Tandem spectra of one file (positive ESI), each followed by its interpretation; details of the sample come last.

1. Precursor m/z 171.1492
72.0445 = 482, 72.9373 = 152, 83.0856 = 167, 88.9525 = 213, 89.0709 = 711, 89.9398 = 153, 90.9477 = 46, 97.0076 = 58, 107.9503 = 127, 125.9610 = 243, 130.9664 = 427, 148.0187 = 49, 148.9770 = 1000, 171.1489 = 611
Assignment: Ion formula probably C9H19N2O+. RT = 4.4 min

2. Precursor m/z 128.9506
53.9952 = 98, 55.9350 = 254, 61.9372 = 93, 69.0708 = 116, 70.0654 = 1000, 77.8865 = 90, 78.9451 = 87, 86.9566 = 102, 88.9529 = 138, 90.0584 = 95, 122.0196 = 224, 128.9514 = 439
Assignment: Reads as iron adduct ion (FeC2H3NO2+). A better scan would help confirm this. Estimated probability 0.95. RT = 4.6 min

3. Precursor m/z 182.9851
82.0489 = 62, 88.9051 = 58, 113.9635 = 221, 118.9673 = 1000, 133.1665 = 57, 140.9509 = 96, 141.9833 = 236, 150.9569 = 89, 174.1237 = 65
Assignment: Reads as inorganic or metal-containing ion. Estimated probability 0.80. RT = 4.7 min

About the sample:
Instrument: Q Exactive
Run type: blank
Method: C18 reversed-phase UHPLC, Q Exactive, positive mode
Project: SEED - Rat Cecum
Keywords: SEED, CMI, rat, cecum
